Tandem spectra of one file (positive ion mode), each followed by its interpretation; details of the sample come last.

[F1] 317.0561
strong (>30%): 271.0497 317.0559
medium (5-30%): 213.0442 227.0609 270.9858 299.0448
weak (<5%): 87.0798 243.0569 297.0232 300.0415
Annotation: Tentative composition C13H12F3N2O2S+. A better scan would help confirm this. RT 2928 s.
Fragment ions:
  m/z 87.0798 C5H11O+
  m/z 227.0609 C13H8FN2O+ (H4F2OS lost)
  m/z 271.0497 C12H10F3N2S+ (CH2O2 lost)
  m/z 299.0448 C13H10F3N2OS+ (H2O lost)
  m/z 317.0559 C13H12F3N2O2S+ (precursor)
Structure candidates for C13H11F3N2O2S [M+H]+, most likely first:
  0.22 CC(C(=O)O)c1ccc(Nc2nc(C(F)(F)F)cs2)cc1
  0.78 none of these

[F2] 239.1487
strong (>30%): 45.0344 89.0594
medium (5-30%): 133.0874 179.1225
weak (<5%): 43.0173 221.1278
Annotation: Likely pentaethylene glycol, OCCOCCOCCOCCOCCO (C10H22O6, [M+H]+). Likely class: Organooxygen compounds. A better scan would help confirm this. RT 2929 s.
Fragment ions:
  m/z 43.0173 C2H3O+
  m/z 45.0344 C2H5O+
  m/z 89.0594 C4H9O2+ (*CCOCCO)
Structure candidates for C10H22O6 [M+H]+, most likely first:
  0.75 pentaethylene glycol, OCCOCCOCCOCCOCCO
  0.25 none of these

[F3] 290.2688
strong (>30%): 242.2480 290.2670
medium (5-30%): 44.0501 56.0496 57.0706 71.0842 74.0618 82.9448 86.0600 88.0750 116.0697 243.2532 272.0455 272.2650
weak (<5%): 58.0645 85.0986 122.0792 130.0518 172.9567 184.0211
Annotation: [M+H]+ of C16H35NO3; a weak lead is N,N-bis(2-hydroxyethyl)dodecan-1-amine oxide, CCCCCCCCCCCC[N+]([O-])(CCO)CCO or something close to it. RT 2935 s.
Fragment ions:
  m/z 44.0501 C2H6N+
  m/z 56.0496 C3H6N+
  m/z 57.0706 C4H9+
  m/z 86.0600 C4H8NO+
  m/z 88.0750 C4H10NO+
  m/z 116.0697 C5H10NO2+
  m/z 242.2480 C15H32NO+ (CH4O2 lost)
  m/z 290.2670 C16H36NO3+ (precursor)
Structure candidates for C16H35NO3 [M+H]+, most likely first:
  0.52 N,N-bis(2-hydroxyethyl)dodecan-1-amine oxide, CCCCCCCCCCCC[N+]([O-])(CCO)CCO
  0.48 none of these

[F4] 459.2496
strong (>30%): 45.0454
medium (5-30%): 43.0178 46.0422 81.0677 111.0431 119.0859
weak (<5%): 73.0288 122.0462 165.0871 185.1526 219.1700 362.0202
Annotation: Tentative formulas, best first: C25H35N2O6+, score 0.33. Small ions: 119.0859 C9H11+, 43.0178 C2H3O+. RT 2936 s.

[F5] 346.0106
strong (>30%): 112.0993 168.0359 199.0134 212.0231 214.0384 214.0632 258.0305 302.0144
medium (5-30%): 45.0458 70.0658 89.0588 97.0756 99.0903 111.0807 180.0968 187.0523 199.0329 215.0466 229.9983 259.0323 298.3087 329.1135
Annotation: Small ions: 111.0807 C7H11O+, 97.0756 C5H9N2+, 89.0588 C4H9O2+, 70.0658 C4H8N+. Commonly read as 89.0588 (polyethylene glycol unit), 70.0658 (proline immonium), though other structures fit. RT 2942 s.

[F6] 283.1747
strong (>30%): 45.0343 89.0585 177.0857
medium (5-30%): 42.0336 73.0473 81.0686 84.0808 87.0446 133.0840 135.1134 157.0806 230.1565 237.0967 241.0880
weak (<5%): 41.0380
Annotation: Small ions: 87.0446 C4H7O2+, 84.0808 C5H10N+, 45.0343 C2H5O+, 42.0336 C2H4N+. Commonly read as 84.0808 (lysine or pipecolate immonium), though other structures fit. RT 2947 s.

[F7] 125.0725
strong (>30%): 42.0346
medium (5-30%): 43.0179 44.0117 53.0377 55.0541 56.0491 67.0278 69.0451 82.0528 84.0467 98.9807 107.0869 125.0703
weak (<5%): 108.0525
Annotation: C6H9N2O+; most likely C6H8N2O as [M+H]+. No structure assigned. RT 2952 s.
Fragment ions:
  m/z 42.0346 C2H4N+ (C4H5NO lost)
  m/z 43.0179 C2H3O+ (C4H6N2 lost)
  m/z 53.0377 C4H5+ (C2H4N2O lost)
  m/z 55.0541 C4H7+ (C2H2N2O lost)
  m/z 56.0491 C3H6N+ (C3H3NO lost)
  m/z 69.0451 C3H5N2+ (C3H4O lost)
  m/z 125.0703 C6H9N2O+ (precursor)

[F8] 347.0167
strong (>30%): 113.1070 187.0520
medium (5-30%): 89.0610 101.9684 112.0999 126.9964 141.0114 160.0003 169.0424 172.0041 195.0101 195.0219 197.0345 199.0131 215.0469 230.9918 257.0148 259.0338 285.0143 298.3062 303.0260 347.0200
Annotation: Precursor loses CO2 to 303.0260. Small ions: 113.1070 C6H13N2+. RT 2954 s.

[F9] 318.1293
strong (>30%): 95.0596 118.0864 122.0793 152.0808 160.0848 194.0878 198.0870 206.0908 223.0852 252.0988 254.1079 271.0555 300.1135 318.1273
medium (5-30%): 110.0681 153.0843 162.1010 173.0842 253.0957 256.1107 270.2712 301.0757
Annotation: Tentative composition C12H20N3O7+. A better scan would help confirm this. RT 2955 s.

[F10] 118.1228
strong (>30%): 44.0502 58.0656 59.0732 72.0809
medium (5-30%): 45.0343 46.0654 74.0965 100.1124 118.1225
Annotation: Likely N,N-Diethylethanolamine, CCN(CC)CCO (C6H15NO, [M+H]+). Likely class: Organonitrogen compounds. RT 2960 s.
Fragment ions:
  m/z 44.0502 C2H6N+ (C4H10O lost)
  m/z 45.0343 C2H5O+ (C4H11N lost)
  m/z 46.0654 C2H8N+ (C4H8O lost)
  m/z 58.0656 C3H8N+ (C3H8O lost)
  m/z 72.0809 C4H10N+ (C2H6O lost)
  m/z 74.0965 C4H12N+ (C2H4O lost)
  m/z 100.1124 C6H14N+ (H2O lost)
  m/z 118.1225 C6H16NO+ (precursor)
Structure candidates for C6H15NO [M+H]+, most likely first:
  0.80 N,N-Diethylethanolamine, CCN(CC)CCO
  0.20 none of these

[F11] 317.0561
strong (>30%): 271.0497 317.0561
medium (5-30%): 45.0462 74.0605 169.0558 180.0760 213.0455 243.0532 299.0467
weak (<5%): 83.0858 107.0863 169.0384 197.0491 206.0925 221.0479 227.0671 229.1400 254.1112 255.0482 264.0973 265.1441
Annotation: Tentative formulas, best first: C10H13N4O6S+, score 0.19. Precursor loses CH2O2 to 271.0497. Small ions: 74.0605 C3H8NO+. RT 2961 s.

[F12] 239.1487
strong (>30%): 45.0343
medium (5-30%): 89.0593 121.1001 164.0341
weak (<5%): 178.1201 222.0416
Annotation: Likely pentaethylene glycol, OCCOCCOCCOCCOCCO (C10H22O6, [M+H]+). Likely class: Organooxygen compounds. RT 2962 s.
Fragment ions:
  m/z 45.0343 C2H5O+
  m/z 89.0593 C4H9O2+ (*CCOCCO)
  m/z 121.1001 C9H13+
Structure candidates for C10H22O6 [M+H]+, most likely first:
  0.79 pentaethylene glycol, OCCOCCOCCOCCOCCO
  0.21 none of these

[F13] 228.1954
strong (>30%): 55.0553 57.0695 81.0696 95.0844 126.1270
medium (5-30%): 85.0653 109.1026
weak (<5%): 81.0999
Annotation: Tentative composition C13H26NO2+. A better scan would help confirm this. RT 2964 s.

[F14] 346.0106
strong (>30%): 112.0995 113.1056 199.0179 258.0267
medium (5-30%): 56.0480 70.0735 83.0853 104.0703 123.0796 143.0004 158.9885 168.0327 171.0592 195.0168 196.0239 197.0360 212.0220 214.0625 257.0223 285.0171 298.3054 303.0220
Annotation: Small ions: 104.0703 C4H10NO2+, 83.0853 C6H11+. RT 2964 s.

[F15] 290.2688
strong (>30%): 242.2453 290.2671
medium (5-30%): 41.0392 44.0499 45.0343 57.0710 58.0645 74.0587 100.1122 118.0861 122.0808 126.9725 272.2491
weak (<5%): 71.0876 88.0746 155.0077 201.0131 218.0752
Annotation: Tentative composition C16H36NO3+. RT 2967 s.

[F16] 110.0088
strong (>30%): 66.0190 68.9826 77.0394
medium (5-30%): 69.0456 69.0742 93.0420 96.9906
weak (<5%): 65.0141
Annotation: Tentative composition CH4NO5+. Some main peaks are unassigned, so the spectrum may be mixed. RT 2974 s.

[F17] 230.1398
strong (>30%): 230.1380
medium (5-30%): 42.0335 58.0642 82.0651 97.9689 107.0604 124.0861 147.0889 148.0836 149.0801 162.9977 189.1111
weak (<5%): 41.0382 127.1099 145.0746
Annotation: Small ions: 124.0861 C6H10N3+, 107.0604 C6H7N2+, 82.0651 C5H8N+, 58.0642 C3H8N+, 42.0335 C2H4N+, 41.0382 C3H5+. RT 2975 s.

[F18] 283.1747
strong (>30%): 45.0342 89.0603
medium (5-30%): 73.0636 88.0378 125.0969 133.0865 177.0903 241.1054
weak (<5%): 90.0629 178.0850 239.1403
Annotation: Likely Hexaethylene glycol, OCCOCCOCCOCCOCCOCCO (C12H26O7, [M+H]+). Likely class: Organooxygen compounds. A better scan would help confirm this. RT 2982 s.
Fragment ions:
  m/z 45.0342 C2H5O+
  m/z 89.0603 C4H9O2+ (*CCOCCO)
  m/z 125.0969 C8H13O+
  m/z 133.0865 C6H13O3+ (*CCOCCOCCO)
Structure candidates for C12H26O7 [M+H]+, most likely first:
  0.81 Hexaethylene glycol, OCCOCCOCCOCCOCCOCCO
  0.19 none of these

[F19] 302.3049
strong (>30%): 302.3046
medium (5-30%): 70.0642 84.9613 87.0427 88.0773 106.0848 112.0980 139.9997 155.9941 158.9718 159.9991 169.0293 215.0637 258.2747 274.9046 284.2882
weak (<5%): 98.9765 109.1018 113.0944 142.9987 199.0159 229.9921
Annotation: Tentative composition C18H40NO2+. RT 2988 s.

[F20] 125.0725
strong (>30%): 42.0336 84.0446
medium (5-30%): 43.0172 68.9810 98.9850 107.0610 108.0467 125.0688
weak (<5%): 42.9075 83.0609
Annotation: Tentative composition C6H9N2O+. RT 2990 s.
Fragment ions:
  m/z 42.0336 C2H4N+ (C4H5NO lost)
  m/z 43.0172 C2H3O+ (C4H6N2 lost)
  m/z 84.0446 C4H6NO+ (C2H3N lost)
  m/z 107.0610 C6H7N2+ (H2O lost)

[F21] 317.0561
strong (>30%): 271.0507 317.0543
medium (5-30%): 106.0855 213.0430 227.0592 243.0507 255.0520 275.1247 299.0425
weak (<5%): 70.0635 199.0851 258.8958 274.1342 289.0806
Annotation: Tentative formulas, best first: C10H13N4O6S+, score 0.15. Precursor loses CH2O2 to 271.0507. Small ions: 106.0855 C4H12NO2+. RT 2993 s.

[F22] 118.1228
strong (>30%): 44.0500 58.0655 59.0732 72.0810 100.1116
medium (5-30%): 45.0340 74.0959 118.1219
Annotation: Likely N,N-Diethylethanolamine, CCN(CC)CCO (C6H15NO, [M+H]+). Likely class: Organonitrogen compounds. RT 2994 s.
Fragment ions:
  m/z 44.0500 C2H6N+ (C4H10O lost)
  m/z 45.0340 C2H5O+ (C4H11N lost)
  m/z 58.0655 C3H8N+ (C3H8O lost)
  m/z 72.0810 C4H10N+ (C2H6O lost)
  m/z 74.0959 C4H12N+ (C2H4O lost)
  m/z 100.1116 C6H14N+ (H2O lost)
  m/z 118.1219 C6H16NO+ (precursor)
Structure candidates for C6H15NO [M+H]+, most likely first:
  0.80 N,N-Diethylethanolamine, CCN(CC)CCO
  0.20 none of these

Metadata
Source: Homo sapiens
Instrument: 6545 Q-TOF LC/MS
Sample: dose: 15 uL injection
Dataset: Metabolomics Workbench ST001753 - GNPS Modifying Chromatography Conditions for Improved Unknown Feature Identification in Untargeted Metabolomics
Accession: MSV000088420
